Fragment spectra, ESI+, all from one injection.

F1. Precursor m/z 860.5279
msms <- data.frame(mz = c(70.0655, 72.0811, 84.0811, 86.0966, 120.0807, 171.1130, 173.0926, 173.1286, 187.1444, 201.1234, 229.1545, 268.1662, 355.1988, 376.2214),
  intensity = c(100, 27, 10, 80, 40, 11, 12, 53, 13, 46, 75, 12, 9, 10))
By mass alone: 86.0966 C5H12N+, 84.0811 C5H10N+, 72.0811 C4H10N+, 70.0655 C4H8N+. Retention time: 203 s.

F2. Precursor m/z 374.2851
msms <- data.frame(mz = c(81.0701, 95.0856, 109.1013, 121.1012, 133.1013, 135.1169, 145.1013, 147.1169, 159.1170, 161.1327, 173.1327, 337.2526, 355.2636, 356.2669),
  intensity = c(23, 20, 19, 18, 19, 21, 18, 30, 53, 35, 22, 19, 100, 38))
By mass alone: 173.1327 C13H17+, 161.1327 C12H17+, 159.1170 C12H15+, 147.1169 C11H15+, 145.1013 C11H13+, 135.1169 C10H15+, 133.1013 C10H13+, 121.1012 C9H13+, 109.1013 C8H13+, 95.0856 C7H11+, 81.0701 C6H9+. Retention time: 232 s.

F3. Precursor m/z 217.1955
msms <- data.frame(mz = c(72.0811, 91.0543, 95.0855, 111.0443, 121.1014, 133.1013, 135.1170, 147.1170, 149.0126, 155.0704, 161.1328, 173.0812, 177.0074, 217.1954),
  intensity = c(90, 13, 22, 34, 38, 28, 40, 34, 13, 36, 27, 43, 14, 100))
The ion is C16H25+. Retention time: 237 s.
Fragment ions: 217.1954 C16H25+ (precursor) | 161.1328 C12H17+ loss of C4H8 | 147.1170 C11H15+ loss of C5H10 | 135.1170 C10H15+ loss of C6H10 | 133.1013 C10H13+ loss of C6H12 | 121.1014 C9H13+ loss of C7H12 | 95.0855 C7H11+ | 91.0543 C7H7+

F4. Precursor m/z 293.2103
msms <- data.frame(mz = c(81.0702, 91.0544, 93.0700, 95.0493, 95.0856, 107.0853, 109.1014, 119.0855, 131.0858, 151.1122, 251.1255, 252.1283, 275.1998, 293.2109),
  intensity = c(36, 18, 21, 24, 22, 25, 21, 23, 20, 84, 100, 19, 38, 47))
Ion formula probably C18H29O3+. Retention time: 209 s.
Fragment ions: 293.2109 C18H29O3+ (precursor) | 275.1998 C18H27O2+ loss of H2O | 151.1122 C10H15O+ | 131.0858 C10H11+ | 119.0855 C9H11+ | 109.1014 C8H13+ | 107.0853 C8H11+ | 95.0856 C7H11+ | 95.0493 C6H7O+ | 93.0700 C7H9+ | 91.0544 C7H7+ | 81.0702 C6H9+

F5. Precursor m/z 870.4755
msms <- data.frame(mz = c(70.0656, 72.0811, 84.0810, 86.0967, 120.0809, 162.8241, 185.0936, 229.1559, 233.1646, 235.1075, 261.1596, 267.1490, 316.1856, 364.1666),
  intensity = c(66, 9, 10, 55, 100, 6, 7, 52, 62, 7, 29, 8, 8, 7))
By mass alone: 86.0967 C5H12N+, 84.0810 C5H10N+, 72.0811 C4H10N+, 70.0656 C4H8N+. Retention time: 227 s.

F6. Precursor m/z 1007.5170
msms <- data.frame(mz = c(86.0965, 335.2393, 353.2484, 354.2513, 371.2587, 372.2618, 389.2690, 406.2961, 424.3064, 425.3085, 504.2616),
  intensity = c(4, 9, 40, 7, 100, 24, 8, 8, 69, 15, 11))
Ion formula probably C48H83N2O16S2+. Retention time: 218 s.
Structure candidates for C24H41NO8S [2M+H]+, most likely first: CC(CCC(=O)O)C1CCC2C3C(O)CC4CC(N)(OS(=O)(=O)O)CCC4(C)C3CC(O)C12C (in silico): 16% | not listed: 84%
Fragment ions: 406.2961 C24H40NO4+ | 389.2690 C24H37O4+ | 371.2587 C24H35O3+ | 86.0965 C5H12N+

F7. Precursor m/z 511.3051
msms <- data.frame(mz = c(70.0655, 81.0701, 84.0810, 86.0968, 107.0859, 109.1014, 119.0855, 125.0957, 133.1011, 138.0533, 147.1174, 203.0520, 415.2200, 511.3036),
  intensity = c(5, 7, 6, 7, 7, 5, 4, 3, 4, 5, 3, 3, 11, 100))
By mass alone: 147.1174 C11H15+, 133.1011 C10H13+, 119.0855 C9H11+, 109.1014 C8H13+, 107.0859 C8H11+, 86.0968 C5H12N+, 84.0810 C5H10N+, 81.0701 C6H9+, 70.0655 C4H8N+. Retention time: 242 s.

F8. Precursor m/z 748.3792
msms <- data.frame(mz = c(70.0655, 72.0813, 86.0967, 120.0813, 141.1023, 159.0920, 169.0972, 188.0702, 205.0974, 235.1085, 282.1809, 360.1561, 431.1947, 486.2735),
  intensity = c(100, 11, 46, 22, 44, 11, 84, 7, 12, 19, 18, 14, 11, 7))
Ion formula probably C37H50N9O8+. Retention time: 203 s.
Fragment ions: 282.1809 C14H24N3O3+ | 235.1085 C12H15N2O3+ | 205.0974 C11H13N2O2+ | 188.0702 C11H10NO2+ | 169.0972 C8H13N2O2+ | 159.0920 C10H11N2+ | 141.1023 C7H13N2O+ | 86.0967 C5H12N+ | 72.0813 C4H10N+ | 70.0655 C4H8N+

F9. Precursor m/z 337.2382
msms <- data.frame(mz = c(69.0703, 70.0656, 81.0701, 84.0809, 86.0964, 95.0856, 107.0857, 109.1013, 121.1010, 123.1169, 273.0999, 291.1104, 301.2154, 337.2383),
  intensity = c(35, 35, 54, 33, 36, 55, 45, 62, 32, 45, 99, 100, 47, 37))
By mass alone: 123.1169 C9H15+, 121.1010 C9H13+, 109.1013 C8H13+, 107.0857 C8H11+, 95.0856 C7H11+, 86.0964 C5H12N+, 84.0809 C5H10N+, 81.0701 C6H9+, 70.0656 C4H8N+, 69.0703 C5H9+. Retention time: 214 s.

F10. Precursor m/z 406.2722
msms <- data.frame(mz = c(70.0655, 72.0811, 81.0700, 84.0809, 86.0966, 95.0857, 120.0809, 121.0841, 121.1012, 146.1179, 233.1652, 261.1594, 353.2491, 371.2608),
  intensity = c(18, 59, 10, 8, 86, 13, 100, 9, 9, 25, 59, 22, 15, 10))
Ion C22H36N3O4+, likely [M+H]+ of C22H35N3O4; structure open. Retention time: 208 s.
Fragment ions: 261.1594 C15H21N2O2+ | 233.1652 C14H21N2O+ | 146.1179 C7H16NO2+ | 121.1012 C9H13+ | 95.0857 C7H11+ | 86.0966 C5H12N+ | 84.0809 C5H10N+ | 81.0700 C6H9+ | 72.0811 C4H10N+ | 70.0655 C4H8N+

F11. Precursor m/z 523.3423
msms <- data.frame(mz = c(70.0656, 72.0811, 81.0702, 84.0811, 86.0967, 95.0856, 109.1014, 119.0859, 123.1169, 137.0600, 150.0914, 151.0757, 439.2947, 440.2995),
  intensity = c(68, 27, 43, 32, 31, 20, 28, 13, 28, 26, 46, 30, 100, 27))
By mass alone: 123.1169 C9H15+, 119.0859 C9H11+, 109.1014 C8H13+, 95.0856 C7H11+, 86.0967 C5H12N+, 84.0811 C5H10N+, 81.0702 C6H9+, 72.0811 C4H10N+, 70.0656 C4H8N+. Retention time: 232 s.

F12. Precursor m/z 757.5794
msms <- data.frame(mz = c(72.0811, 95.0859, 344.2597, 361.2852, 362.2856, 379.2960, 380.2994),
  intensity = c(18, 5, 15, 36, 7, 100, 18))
Ion formula probably C44H77N4O6+. Retention time: 238 s.
Fragment ions: 379.2960 C22H39N2O3+ | 361.2852 C22H37N2O2+ | 344.2597 C22H34NO2+ | 95.0859 C7H11+ | 72.0811 C4H10N+

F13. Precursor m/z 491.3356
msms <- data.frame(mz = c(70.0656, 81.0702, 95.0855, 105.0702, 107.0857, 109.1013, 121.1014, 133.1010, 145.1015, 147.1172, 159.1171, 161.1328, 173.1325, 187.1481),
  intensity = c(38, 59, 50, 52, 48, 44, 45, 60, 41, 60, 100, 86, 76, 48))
By mass alone: 173.1325 C13H17+, 161.1328 C12H17+, 159.1171 C12H15+, 147.1172 C11H15+, 145.1015 C11H13+, 133.1010 C10H13+, 121.1014 C9H13+, 109.1013 C8H13+, 107.0857 C8H11+, 105.0702 C8H9+, 95.0855 C7H11+, 81.0702 C6H9+, 70.0656 C4H8N+. Retention time: 220 s.

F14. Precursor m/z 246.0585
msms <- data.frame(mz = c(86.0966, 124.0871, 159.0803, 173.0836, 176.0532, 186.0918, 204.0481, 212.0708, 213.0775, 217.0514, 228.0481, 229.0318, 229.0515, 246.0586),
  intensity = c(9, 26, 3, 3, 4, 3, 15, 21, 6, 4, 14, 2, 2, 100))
Ion C13H12NO2S+, likely [M+H]+ of C13H11NO2S; structure open. Retention time: 201 s.
Fragment ions: 246.0586 C13H12NO2S+ (precursor) | 229.0318 C13H9O2S+ loss of NH3 | 228.0481 C13H10NOS+ loss of H2O | 213.0775 C13H11NO2+• | 212.0708 C13H10NO2+ loss of H2S | 204.0481 C11H10NOS+ loss of C2H2O | 186.0918 C12H12NO+ loss of COS | 176.0532 C10H10NS+ loss of C3H2O2 | 173.0836 C11H11NO+• | 159.0803 C11H11O+ loss of C2HNOS

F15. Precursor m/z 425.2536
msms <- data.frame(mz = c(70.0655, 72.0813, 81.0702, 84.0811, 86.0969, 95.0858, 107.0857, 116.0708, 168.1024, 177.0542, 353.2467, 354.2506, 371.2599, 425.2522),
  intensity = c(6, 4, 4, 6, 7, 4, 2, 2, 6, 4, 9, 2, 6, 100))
By mass alone: 116.0708 C5H10NO2+, 107.0857 C8H11+, 95.0858 C7H11+, 86.0969 C5H12N+, 84.0811 C5H10N+, 81.0702 C6H9+, 72.0813 C4H10N+, 70.0655 C4H8N+. Retention time: 213 s.

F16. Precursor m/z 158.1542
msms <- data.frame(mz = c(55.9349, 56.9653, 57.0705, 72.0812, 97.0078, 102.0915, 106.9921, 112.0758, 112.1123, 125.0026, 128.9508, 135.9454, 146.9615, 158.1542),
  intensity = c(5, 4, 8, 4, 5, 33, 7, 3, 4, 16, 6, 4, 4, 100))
Ion C9H20NO+, likely [M+H]+ of C9H19NO; structure open. Retention time: 243 s.

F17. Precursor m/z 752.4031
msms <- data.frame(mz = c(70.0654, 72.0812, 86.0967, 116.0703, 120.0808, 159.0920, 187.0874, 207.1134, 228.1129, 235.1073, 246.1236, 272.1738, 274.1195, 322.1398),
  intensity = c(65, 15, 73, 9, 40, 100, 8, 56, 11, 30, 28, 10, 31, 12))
By mass alone: 159.0920 C10H11N2+, 116.0703 C5H10NO2+, 86.0967 C5H12N+, 72.0812 C4H10N+, 70.0654 C4H8N+. Retention time: 212 s.

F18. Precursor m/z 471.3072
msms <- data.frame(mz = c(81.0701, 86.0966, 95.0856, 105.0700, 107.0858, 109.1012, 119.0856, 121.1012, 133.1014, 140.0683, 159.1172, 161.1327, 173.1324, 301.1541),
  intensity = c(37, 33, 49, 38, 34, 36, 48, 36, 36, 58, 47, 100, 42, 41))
By mass alone: 173.1324 C13H17+, 161.1327 C12H17+, 159.1172 C12H15+, 133.1014 C10H13+, 121.1012 C9H13+, 119.0856 C9H11+, 109.1012 C8H13+, 107.0858 C8H11+, 105.0700 C8H9+, 95.0856 C7H11+, 86.0966 C5H12N+, 81.0701 C6H9+. Retention time: 217 s.

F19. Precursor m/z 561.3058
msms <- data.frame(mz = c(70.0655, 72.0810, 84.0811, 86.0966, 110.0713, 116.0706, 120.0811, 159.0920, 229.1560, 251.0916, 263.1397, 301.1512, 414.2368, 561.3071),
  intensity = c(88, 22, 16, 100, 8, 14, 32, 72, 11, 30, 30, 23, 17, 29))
Ion formula probably C30H42N4NaO5+. Retention time: 204 s.
Fragment ions: 561.3071 C30H42N4NaO5+ (precursor) | 414.2368 C21H33N3NaO4+ | 159.0920 C10H11N2+ | 116.0706 C5H10NO2+ | 110.0713 C5H8N3+ | 86.0966 C5H12N+ | 84.0811 C5H10N+ | 72.0810 C4H10N+ | 70.0655 C4H8N+

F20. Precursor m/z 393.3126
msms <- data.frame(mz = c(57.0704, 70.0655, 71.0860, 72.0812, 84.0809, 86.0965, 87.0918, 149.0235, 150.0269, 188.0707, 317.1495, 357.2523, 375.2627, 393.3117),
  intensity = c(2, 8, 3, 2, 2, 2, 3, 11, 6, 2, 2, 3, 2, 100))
Ion formula probably C23H41N2O3+. Retention time: 213 s.
Fragment ions: 393.3117 C23H41N2O3+ (precursor) | 188.0707 C11H10NO2+ | 149.0235 C8H5O3+ | 87.0918 C4H11N2+ | 86.0965 C5H12N+ | 84.0809 C5H10N+ | 72.0812 C4H10N+ | 71.0860 C5H11+ | 70.0655 C4H8N+ | 57.0704 C4H9+

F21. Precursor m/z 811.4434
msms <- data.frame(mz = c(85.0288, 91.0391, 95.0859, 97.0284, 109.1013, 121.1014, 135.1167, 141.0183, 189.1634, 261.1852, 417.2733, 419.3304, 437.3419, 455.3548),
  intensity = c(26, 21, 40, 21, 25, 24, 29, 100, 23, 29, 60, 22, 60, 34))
By mass alone: 135.1167 C10H15+, 121.1014 C9H13+, 109.1013 C8H13+, 95.0859 C7H11+, 91.0391 C3H7O3+, 85.0288 C4H5O2+. Retention time: 233 s.

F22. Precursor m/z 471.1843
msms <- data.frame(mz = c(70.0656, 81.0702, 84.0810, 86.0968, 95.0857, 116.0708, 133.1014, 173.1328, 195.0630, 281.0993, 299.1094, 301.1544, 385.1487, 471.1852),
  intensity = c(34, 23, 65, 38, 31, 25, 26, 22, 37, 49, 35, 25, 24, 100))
By mass alone: 173.1328 C13H17+, 133.1014 C10H13+, 116.0708 C5H10NO2+, 95.0857 C7H11+, 86.0968 C5H12N+, 84.0810 C5H10N+, 81.0702 C6H9+, 70.0656 C4H8N+. Retention time: 221 s.

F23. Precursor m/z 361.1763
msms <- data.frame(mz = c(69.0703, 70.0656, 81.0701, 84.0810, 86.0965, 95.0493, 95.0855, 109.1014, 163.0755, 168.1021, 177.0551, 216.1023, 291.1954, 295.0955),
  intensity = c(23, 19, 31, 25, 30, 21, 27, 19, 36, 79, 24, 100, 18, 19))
Ion C19H25N2O5+, likely [M+H]+ of C19H24N2O5; structure open. Class: Carboxylic acids and derivatives. Retention time: 203 s.
Fragment ions: 216.1023 C13H14NO2+ | 177.0551 C10H9O3+ | 168.1021 C9H14NO2+ | 163.0755 C10H11O2+ | 109.1014 C8H13+ | 95.0855 C7H11+ | 95.0493 C6H7O+ | 86.0965 C5H12N+ | 84.0810 C5H10N+ | 81.0701 C6H9+ | 70.0656 C4H8N+ | 69.0703 C5H9+

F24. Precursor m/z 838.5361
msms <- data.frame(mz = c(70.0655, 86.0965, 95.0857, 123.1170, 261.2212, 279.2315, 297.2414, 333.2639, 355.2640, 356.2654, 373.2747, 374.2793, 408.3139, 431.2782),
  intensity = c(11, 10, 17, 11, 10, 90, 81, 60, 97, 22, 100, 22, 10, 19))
By mass alone: 123.1170 C9H15+, 95.0857 C7H11+, 86.0965 C5H12N+, 70.0655 C4H8N+. Retention time: 226 s.

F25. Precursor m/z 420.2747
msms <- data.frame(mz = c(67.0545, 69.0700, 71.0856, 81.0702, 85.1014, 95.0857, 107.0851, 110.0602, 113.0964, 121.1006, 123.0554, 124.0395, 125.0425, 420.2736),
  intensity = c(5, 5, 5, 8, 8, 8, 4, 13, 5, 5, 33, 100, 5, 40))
The ion is C24H38NO5+. Class: Steroids and steroid derivatives. This scan alone may not settle the call. Retention time: 230 s.
Fragment ions: 420.2736 C24H38NO5+ (precursor) | 121.1006 C9H13+ | 113.0964 C7H13O+ | 107.0851 C8H11+ | 95.0857 C7H11+ | 85.1014 C6H13+ | 81.0702 C6H9+ | 71.0856 C5H11+ | 69.0700 C5H9+ | 67.0545 C5H7+

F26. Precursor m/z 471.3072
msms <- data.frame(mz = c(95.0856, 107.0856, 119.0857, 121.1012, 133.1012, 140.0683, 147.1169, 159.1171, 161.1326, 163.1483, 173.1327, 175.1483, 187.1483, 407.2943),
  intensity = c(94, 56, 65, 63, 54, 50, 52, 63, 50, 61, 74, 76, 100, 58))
Ion C29H43O5+, likely [M+H]+ of C29H42O5; structure open. Retention time: 241 s.
Fragment ions: 407.2943 C28H39O2+ loss of CH2O2 + H2O | 187.1483 C14H19+ | 175.1483 C13H19+ | 173.1327 C13H17+ | 163.1483 C12H19+ | 161.1326 C12H17+ | 159.1171 C12H15+ | 147.1169 C11H15+ | 133.1012 C10H13+ | 121.1012 C9H13+ | 119.0857 C9H11+ | 107.0856 C8H11+ | 95.0856 C7H11+

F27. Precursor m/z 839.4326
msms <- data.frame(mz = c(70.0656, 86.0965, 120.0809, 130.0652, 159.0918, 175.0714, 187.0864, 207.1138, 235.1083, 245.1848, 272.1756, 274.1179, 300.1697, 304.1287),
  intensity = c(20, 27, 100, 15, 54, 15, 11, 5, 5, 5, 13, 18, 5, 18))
By mass alone: 159.0918 C10H11N2+, 130.0652 C9H8N+, 86.0965 C5H12N+, 70.0656 C4H8N+. Retention time: 209 s.

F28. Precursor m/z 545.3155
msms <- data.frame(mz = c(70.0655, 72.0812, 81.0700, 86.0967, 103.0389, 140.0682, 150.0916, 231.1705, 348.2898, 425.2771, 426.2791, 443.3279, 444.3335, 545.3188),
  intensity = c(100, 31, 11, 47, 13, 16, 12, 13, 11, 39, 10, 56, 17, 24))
By mass alone: 103.0389 C4H7O3+, 86.0967 C5H12N+, 81.0700 C6H9+, 72.0812 C4H10N+, 70.0655 C4H8N+. Retention time: 230 s.

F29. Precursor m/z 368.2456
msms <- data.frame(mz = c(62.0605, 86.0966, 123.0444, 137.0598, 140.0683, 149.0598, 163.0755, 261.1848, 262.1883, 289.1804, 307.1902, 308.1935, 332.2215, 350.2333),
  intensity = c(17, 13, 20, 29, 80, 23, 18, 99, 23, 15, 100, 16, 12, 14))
By mass alone: 123.0444 C7H7O2+, 86.0966 C5H12N+, 62.0605 C2H8NO+. Retention time: 209 s.

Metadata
Species: Mus musculus
MS platform: QExactive
This injection: material: feces; time: 2 weeks; strain: DBA/2J
Title: Mouse Paroxetine administration
Tags: fecal metabolome, paroxetine, mouse
